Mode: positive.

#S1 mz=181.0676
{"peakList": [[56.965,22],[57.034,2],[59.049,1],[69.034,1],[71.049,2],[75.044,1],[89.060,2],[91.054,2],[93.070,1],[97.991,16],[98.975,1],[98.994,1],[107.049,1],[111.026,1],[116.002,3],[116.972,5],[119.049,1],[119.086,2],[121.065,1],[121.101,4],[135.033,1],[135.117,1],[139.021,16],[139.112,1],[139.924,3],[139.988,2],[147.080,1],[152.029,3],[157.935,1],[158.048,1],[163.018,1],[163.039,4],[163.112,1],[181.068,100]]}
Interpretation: Precursor loses C3H6 to 139.021. Fragments with one fitting formula: 121.101 C9H13+, 119.086 C9H11+, 107.049 C7H7O+, 91.054 C7H7+, 71.049 C4H7O+, 69.034 C4H5O+, 57.034 C3H5O+. Elutes at 221 s.

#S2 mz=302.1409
{"peakList": [[76.022,2],[79.054,7,"C6H7+"],[81.070,2],[84.044,5,"C4H6NO+"],[88.022,3],[88.039,4,"C3H6NO2+"],[93.070,14,"C7H9+"],[95.085,4,"C7H11+"],[118.032,3],[121.101,100,"C9H13+"],[122.027,27,"C3H8NO2S+"],[130.050,32,"C5H8NO3+"],[139.112,4,"C9H15O+"],[146.027,3],[163.039,1],[164.037,12,"C5H10NO3S+"],[255.112,1],[257.128,2]]}
Interpretation: Ion C14H24NO4S+, likely [M+H]+ of C14H23NO4S; structure open. Estimated probability 0.77. Elutes at 229 s.

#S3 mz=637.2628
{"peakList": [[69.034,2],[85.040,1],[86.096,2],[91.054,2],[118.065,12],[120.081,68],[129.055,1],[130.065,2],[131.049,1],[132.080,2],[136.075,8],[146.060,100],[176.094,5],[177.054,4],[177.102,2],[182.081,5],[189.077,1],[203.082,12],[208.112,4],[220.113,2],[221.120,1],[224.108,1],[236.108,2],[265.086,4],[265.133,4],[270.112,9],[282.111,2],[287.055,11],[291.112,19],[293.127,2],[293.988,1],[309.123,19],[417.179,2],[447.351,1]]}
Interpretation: Fragments with one fitting formula: 136.075 C8H10NO+, 120.081 C8H10N+, 118.065 C8H8N+. Possible markers: 120.081 (phenylalanine immonium). Elutes at 232 s.

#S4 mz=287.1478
{"peakList": [[71.086,20,"C5H11+"],[81.070,28,"C6H9+"],[97.065,11,"C6H9O+"],[99.081,17,"C6H11O+"],[101.024,10,"C4H5O3+"],[107.049,16,"C7H7O+"],[109.065,38,"C7H9O+"],[109.101,20,"C8H13+"],[121.065,18,"C8H9O+"],[121.101,19,"C9H13+"],[135.044,10,"C8H7O2+"],[137.059,34,"C8H9O2+"],[147.117,11,"C11H15+"],[149.012,23],[149.060,38,"C9H9O2+"],[151.039,24,"C8H7O3+"],[151.112,12,"C10H15O+"],[153.055,62,"C8H9O3+"],[163.075,18],[165.091,11,"C10H13O2+"],[175.111,22,"C12H15O+"],[178.063,26],[179.107,18,"C11H15O2+"],[181.050,11],[181.086,30,"C10H13O3+"],[189.128,22,"C13H17O+"],[191.069,17,"C11H11O3+"],[197.081,98,"C10H13O4+"],[197.117,24,"C11H17O3+"],[204.982,27],[207.138,18,"C13H19O2+"],[222.992,48],[223.132,36,"C13H19O3+"],[235.133,100],[253.144,45],[287.144,28]]}
Interpretation: Ion formula probably C14H23O6+. Estimated probability 0.80. Elutes at 233 s.

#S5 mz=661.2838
{"peakList": [[120.081,3],[122.096,14,"C8H12N+"],[136.075,14,"C8H10NO+"],[138.092,31,"C8H12NO+"],[140.107,19,"C8H14NO+"],[150.091,3],[163.039,13,"C9H7O3+"],[164.071,8,"C9H10NO2+"],[166.087,9,"C9H12NO2+"],[182.081,7,"C9H12NO3+"],[192.103,2],[202.123,7,"C13H16NO+"],[204.065,28,"C11H10NO3+"],[216.139,12,"C14H18NO+"],[220.096,3],[285.087,2],[287.102,19,"C15H15N2O4+"],[299.103,43,"C16H15N2O4+"],[299.137,4],[325.118,20,"C18H17N2O4+"],[343.129,6,"C18H19N2O5+"],[390.141,6],[400.165,3],[418.176,18,"C24H24N3O4+"],[420.189,2],[422.169,16,"C20H26N2O8+•"],[442.193,8],[444.156,3],[446.170,7,"C25H24N3O5+"],[450.203,11],[462.165,3],[464.182,14,"C25H26N3O6+"],[476.181,37,"C26H26N3O6+"],[478.199,6],[494.192,100,"C26H28N3O7+"],[496.207,15,"C26H30N3O7+"]]}
Interpretation: Ion C35H41N4O9+, likely [M+H]+ of C35H40N4O9; structure open. Class: Tetrapyrroles and derivatives. Estimated probability 0.88. Elutes at 249 s.

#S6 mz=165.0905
{"peakList": [[67.054,7,"C5H7+"],[79.054,1],[81.070,3],[82.014,9],[83.014,2],[91.054,2],[93.070,4,"C7H9+"],[95.049,6,"C6H7O+"],[95.085,5,"C7H11+"],[100.024,47],[101.025,12],[102.022,3],[105.070,3],[107.086,1],[109.065,2],[109.101,28,"C8H13+"],[111.044,2],[115.087,7],[118.035,15],[119.036,5],[119.086,8,"C9H11+"],[121.101,3],[122.027,2],[123.040,6],[123.955,14],[124.041,2],[131.002,1],[133.065,2],[137.061,3],[137.096,100,"C9H13O+"],[141.051,2],[141.965,2],[142.967,2],[147.080,7,"C10H11O+"],[149.012,3],[165.091,24,"C10H13O2+ (precursor)"]]}
Interpretation: Ion formula probably C10H13O2+. Estimated probability 0.82. Elutes at 250 s.

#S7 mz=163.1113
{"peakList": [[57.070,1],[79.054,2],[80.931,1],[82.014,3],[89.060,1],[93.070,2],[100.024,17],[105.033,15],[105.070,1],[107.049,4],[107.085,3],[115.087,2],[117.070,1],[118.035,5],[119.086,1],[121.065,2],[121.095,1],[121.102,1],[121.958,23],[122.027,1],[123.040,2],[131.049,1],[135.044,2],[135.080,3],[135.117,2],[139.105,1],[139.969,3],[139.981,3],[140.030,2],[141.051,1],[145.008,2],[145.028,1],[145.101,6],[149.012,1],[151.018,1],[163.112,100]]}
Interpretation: Ion formula C11H15O+; adduct and structure open. May be an in-source fragment. Elutes at 251 s.

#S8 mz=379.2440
{"peakList": [[77.006,1],[93.882,1],[121.065,1,"C8H9O+"],[191.104,11,"C10H16NaO2+"],[211.131,17,"C10H20NaO3+"],[220.825,1],[237.156,1],[310.331,1],[332.752,1],[361.235,4,"C20H34NaO4+"],[379.246,100,"C20H36NaO5+ (precursor)"]]}
Interpretation: Ion formula probably C20H36NaO5+. Estimated probability 0.74. Elutes at 258 s.

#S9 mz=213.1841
{"peakList": [[56.965,3],[69.070,3],[71.086,2],[81.070,7,"C6H9+"],[83.086,3],[85.065,3],[93.070,4],[95.086,17,"C7H11+"],[97.101,4],[99.080,22,"C6H11O+"],[107.086,16,"C8H11+"],[109.101,4],[111.080,12,"C7H11O+"],[112.991,3],[113.096,4,"C7H13O+"],[121.101,31],[121.958,2],[123.117,2],[125.096,4],[130.958,8],[131.002,25],[131.930,14],[135.117,7,"C10H15+"],[137.133,5,"C10H17+"],[139.112,2],[148.944,2],[148.969,12],[149.012,55],[149.133,6,"C11H17+"],[149.941,21],[167.023,11],[172.028,5],[172.956,3],[177.164,100,"C13H21+"],[195.174,13,"C13H23O+"],[213.185,9,"C13H25O2+ (precursor)"]]}
Interpretation: Ion C13H25O2+, likely [M+H]+ of C13H24O2; structure open. Estimated probability 0.87. Elutes at 266 s.

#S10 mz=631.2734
{"peakList": [[124.076,9,"C7H10NO+"],[136.076,23,"C8H10NO+"],[138.091,28,"C8H12NO+"],[146.060,20,"C9H8NO+"],[148.076,13,"C9H10NO+"],[166.086,100,"C9H12NO2+"],[190.050,21,"C10H8NO3+"],[267.113,9,"C16H15N2O2+"],[271.144,22,"C16H19N2O2+"],[284.115,16,"C16H16N2O3+•"],[285.123,28,"C16H17N2O3+"],[297.123,38,"C17H17N2O3+"],[299.139,75,"C17H19N2O3+"],[301.153,13],[311.102,13,"C17H15N2O4+"],[311.139,22,"C18H19N2O3+"],[315.133,59,"C17H19N2O4+"],[323.102,10,"C18H15N2O4+"],[325.118,37,"C18H17N2O4+"],[327.134,16,"C18H19N2O4+"],[337.118,92,"C19H17N2O4+"],[392.197,15,"C23H26N3O3+"],[422.206,11,"C24H28N3O4+"],[430.174,12,"C22H26N2O7+•"],[432.191,14,"C25H26N3O4+"],[435.212,10,"C22H31N2O7+"],[448.181,10],[449.194,40],[450.202,41,"C25H28N3O5+"],[460.185,9,"C26H26N3O5+"],[464.217,21,"C26H30N3O5+"],[474.203,10,"C27H28N3O5+"],[476.181,11,"C26H26N3O6+"],[478.198,9,"C26H28N3O6+"],[490.197,13,"C27H28N3O6+"],[491.204,10,"C27H29N3O6+•"]]}
Interpretation: Tentatively Brassica napus non-fluorescent chlorophyll catabolite 3, C=CC1=C(C)C(Cc2[nH]c(C3c4[nH]c(Cc5[nH]c(C=O)c(C)c5CCO)c(C)c4C(=O)C3C(=O)O)c(CCC(=O)O)c2C)NC1=O or a related isomer (C34H38N4O8, [M+H]+). Class: Tetrapyrroles and derivatives. Estimated probability 0.50. Elutes at 271 s.
Structure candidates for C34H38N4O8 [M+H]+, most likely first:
  Brassica napus non-fluorescent chlorophyll catabolite 3, C=CC1=C(C)C(Cc2[nH]c(C3c4[nH]c(Cc5[nH]c(C=O)c(C)c5CCO)c(C)c4C(=O)C3C(=O)O)c(CCC(=O)O)c2C)NC1=O 0.42
  something else 0.58

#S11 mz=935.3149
{"peakList": [[165.074,5],[230.949,4],[253.133,6,"C16H17N2O+"],[279.112,34],[297.123,60,"C17H17N2O3+"],[333.061,4],[339.133,28],[455.144,27],[473.155,100,"C23H25N2O9+"],[523.232,8,"C30H35O8+"],[535.594,4],[565.241,7],[583.255,5],[625.270,6],[699.262,15,"C31H43N2O16+"],[741.280,8],[759.287,16,"C39H43N4O12+"],[781.804,4],[901.691,5],[935.319,4,"C45H51N4O18+ (precursor)"]]}
Interpretation: Ion C45H51N4O18+, likely [M+H]+ of C45H50N4O18; structure open. Estimated probability 0.76. Elutes at 276 s.

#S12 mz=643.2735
{"peakList": [[108.081,6,"C7H10N+"],[124.076,5,"C7H10NO+"],[136.075,14,"C8H10NO+"],[138.091,20,"C8H12NO+"],[147.018,4],[166.086,48,"C9H12NO2+"],[190.050,21,"C10H8NO3+"],[204.065,86,"C11H10NO3+"],[227.118,8,"C14H15N2O+"],[269.128,57,"C16H17N2O2+"],[271.108,16,"C15H15N2O3+"],[273.124,13,"C15H17N2O3+"],[283.110,5],[285.122,12,"C13H19NO6+•"],[287.139,41,"C16H19N2O3+"],[297.123,19,"C17H17N2O3+"],[323.103,17,"C18H15N2O4+"],[325.118,60,"C18H17N2O4+"],[327.133,7,"C18H19N2O4+"],[339.131,7],[385.144,5,"C25H21O4+"],[390.180,6,"C23H24N3O3+"],[398.149,7,"C24H20N3O3+"],[399.158,27,"C26H23O4+"],[402.184,5],[404.159,6],[414.177,4],[416.160,22,"C24H22N3O4+"],[428.162,16,"C27H24O5+•"],[430.176,6,"C25H24N3O4+"],[440.160,23,"C26H22N3O4+"],[441.143,15,"C26H21N2O5+"],[446.171,19,"C25H24N3O5+"],[458.171,100,"C26H24N3O5+"],[569.235,14],[593.237,5,"C34H33N4O6+"]]}
Interpretation: [M+H]+ of C35H38N4O8; probably Ep-PxB-6, C=CC1=C(C)C(=Cc2[nH]c(C3c4[nH]c(Cc5[nH]c(C=O)c(C)c5CCO)c(C)c4C(=O)C3C(=O)OC)c(CCC(=O)O)c2C)NC1=O or a near isomer. Class: Tetrapyrroles and derivatives. Estimated probability 0.89. Elutes at 280 s.
Structure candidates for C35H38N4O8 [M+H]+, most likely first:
  Ep-PxB-6, C=CC1=C(C)C(=Cc2[nH]c(C3c4[nH]c(Cc5[nH]c(C=O)c(C)c5CCO)c(C)c4C(=O)C3C(=O)OC)c(CCC(=O)O)c2C)NC1=O 0.33
  something else 0.67

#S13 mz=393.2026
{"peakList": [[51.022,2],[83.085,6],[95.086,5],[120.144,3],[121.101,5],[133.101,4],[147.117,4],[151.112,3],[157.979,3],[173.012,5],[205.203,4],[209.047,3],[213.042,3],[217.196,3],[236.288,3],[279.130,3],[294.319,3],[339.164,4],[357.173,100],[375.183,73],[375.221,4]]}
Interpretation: Fragments with one fitting formula: 95.086 C7H11+, 83.085 C6H11+. Elutes at 285 s.

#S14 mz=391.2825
{"peakList": [[57.070,3],[71.086,3],[81.070,7,"C6H9+"],[93.070,3],[95.086,7,"C7H11+"],[105.070,6,"C8H9+"],[107.086,11,"C8H11+"],[109.101,6,"C8H13+"],[119.086,7,"C9H11+"],[121.101,10,"C9H13+"],[131.085,3],[133.101,4],[135.117,9,"C10H15+"],[145.101,10,"C11H13+"],[147.117,10,"C11H15+"],[149.023,42,"C8H5O3+"],[149.133,3],[159.117,11,"C12H15+"],[161.132,7,"C12H17+"],[167.107,3],[173.132,10,"C13H17+"],[175.148,6,"C13H19+"],[187.148,4],[199.148,14,"C15H19+"],[213.164,13,"C16H21+"],[225.163,3],[227.179,9,"C17H23+"],[241.194,6,"C18H25+"],[255.211,3],[259.169,3],[261.186,7,"C17H25O2+"],[309.257,3],[319.241,28,"C24H31+"],[337.252,53,"C24H33O+"],[355.263,100,"C24H35O2+"],[373.273,8,"C24H37O3+"]]}
Interpretation: [M+H]+ of C24H38O4; probably 12-Ketolithocholic acid, CC(CCC(=O)O)C1CCC2C3CCC4CC(O)CCC4(C)C3CC(=O)C12C or a near isomer. Class: Steroids and steroid derivatives. Estimated probability 0.73. Elutes at 290 s.
Structure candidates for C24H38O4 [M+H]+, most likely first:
  12-Ketolithocholic acid, CC(CCC(=O)O)C1CCC2C3CCC4CC(O)CCC4(C)C3CC(=O)C12C 0.28
  3beta-Hydroxy-11-oxo-5beta-cholan-24-oic Acid, CC(CCC(=O)O)C1CCC2C3CCC4CC(O)CCC4(C)C3C(=O)CC12C 0.12
  3alpha,7beta-Dihydroxy-5beta-chol-22-en-24-oic Acid, CC(C=CC(=O)O)C1CCC2C3C(O)CC4CC(O)CCC4(C)C3CCC12C 0.06
  7beta-Hydroxy-12-oxo-5beta-cholan-24-oic Acid, CC(CCC(=O)O)C1CCC2C3C(O)CC4CCCCC4(C)C3CC(=O)C12C 0.05
  something else 0.49

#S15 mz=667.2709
{"peakList": [[58.905,3],[84.074,4],[90.980,5],[113.143,5],[195.185,4,"C12H23N2+"],[293.126,24,"C16H18N2NaO2+"],[303.110,7,"C17H16N2NaO2+"],[311.136,95],[326.391,4],[342.669,5],[347.104,5],[349.116,9,"C18H18N2NaO4+"],[396.166,6,"C19H26NO8+"],[410.184,9,"C24H25N3NaO2+"],[428.192,5],[438.179,8,"C25H25N3NaO3+"],[451.181,6],[454.173,17,"C25H25N3NaO4+"],[468.186,35,"C23H29N2NaO7+•"],[469.196,31],[472.183,43,"C25H27N3NaO5+"],[480.366,5],[512.177,17],[513.188,100,"C29H30NaO7+"],[514.195,24,"C27H29N3NaO6+"],[591.254,20],[601.275,5],[635.245,31,"C34H36N4NaO7+"]]}
Interpretation: Ion C35H40N4NaO8+, likely [M+Na]+ of C35H40N4O8; structure open. Class: Tetrapyrroles and derivatives. Estimated probability 0.96. Elutes at 291 s.
Structure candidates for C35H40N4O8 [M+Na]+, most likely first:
  C=CC1=C(C)C(Cc2[nH]c(C3c4[nH]c(Cc5[nH]c(C=O)c(C)c5CCO)c(C)c4C(=O)C3C(=O)OC)c(CCC(=O)O)c2C)NC1=O 0.22
  something else 0.78

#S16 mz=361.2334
{"peakList": [[179.104,3,"C9H16NaO2+"],[191.105,2,"C10H16NaO2+"],[193.119,1,"C10H18NaO2+"],[205.120,17,"C11H18NaO2+"],[207.099,14,"C10H16NaO3+"],[343.224,1,"C20H32NaO3+"],[361.234,100,"C20H34NaO4+ (precursor)"]]}
Interpretation: Ion formula probably C20H34NaO4+. Estimated probability 0.84. Elutes at 296 s.

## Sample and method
Species: Ursus arctos
MS platform: Q Exactive
Material: feces
Extract: 50% methanol
Method: LC-MS/MS, Q Exactive, DDA
Dataset: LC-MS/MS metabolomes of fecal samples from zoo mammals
